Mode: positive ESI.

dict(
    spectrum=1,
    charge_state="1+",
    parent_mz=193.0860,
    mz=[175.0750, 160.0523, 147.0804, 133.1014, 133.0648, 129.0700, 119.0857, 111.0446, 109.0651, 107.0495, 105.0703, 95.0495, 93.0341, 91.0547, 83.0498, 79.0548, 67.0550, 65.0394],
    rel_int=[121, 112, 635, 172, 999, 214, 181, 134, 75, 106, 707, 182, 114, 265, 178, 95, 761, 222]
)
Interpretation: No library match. Formula: undetermined. Fragments with one fitting formula: 147.0804 C10H11O+, 133.1014 C10H13+, 133.0648 C9H9O+, 129.0700 C10H9+, 119.0857 C9H11+, 111.0446 C6H7O2+, 109.0651 C7H9O+, 107.0495 C7H7O+, 105.0703 C8H9+, 95.0495 C6H7O+, 93.0341 C6H5O+, 91.0547 C7H7+, 79.0548 C6H7+. Possible markers: 91.0547 (benzyl or tropylium). Eluted at 2.6 min.

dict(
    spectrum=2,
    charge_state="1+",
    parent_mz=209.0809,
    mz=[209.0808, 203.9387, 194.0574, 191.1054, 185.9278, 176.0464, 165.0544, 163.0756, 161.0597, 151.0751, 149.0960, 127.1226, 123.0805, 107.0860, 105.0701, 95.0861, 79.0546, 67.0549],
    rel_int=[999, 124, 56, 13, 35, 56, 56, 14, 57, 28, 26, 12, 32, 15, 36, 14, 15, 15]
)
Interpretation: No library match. Formula: undetermined. Fragments with one fitting formula: 149.0960 C10H13O+, 123.0805 C8H11O+, 107.0860 C8H11+, 105.0701 C8H9+, 95.0861 C7H11+, 79.0546 C6H7+. Eluted at 2.6 min.

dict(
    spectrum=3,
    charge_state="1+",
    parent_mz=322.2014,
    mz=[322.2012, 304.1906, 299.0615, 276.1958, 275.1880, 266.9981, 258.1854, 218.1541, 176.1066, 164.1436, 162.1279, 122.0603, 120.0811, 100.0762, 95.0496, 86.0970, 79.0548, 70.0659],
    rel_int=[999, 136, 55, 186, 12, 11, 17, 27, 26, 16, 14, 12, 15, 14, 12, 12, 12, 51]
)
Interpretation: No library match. Formula: undetermined. Fragments with one fitting formula: 164.1436 C11H18N+, 162.1279 C11H16N+, 122.0603 C7H8NO+, 120.0811 C8H10N+, 100.0762 C5H10NO+, 95.0496 C6H7O+, 86.0970 C5H12N+, 79.0548 C6H7+. Eluted at 2.6 min.

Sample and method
Organism or sample type: Penicillium commune
MS platform: Q Exactive Plus
Preparation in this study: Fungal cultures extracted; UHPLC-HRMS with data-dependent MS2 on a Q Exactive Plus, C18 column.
Method: UHPLC-HRMS ddMS2 C18 Q Exactive Plus
Dataset: environmental fungi dataset 01
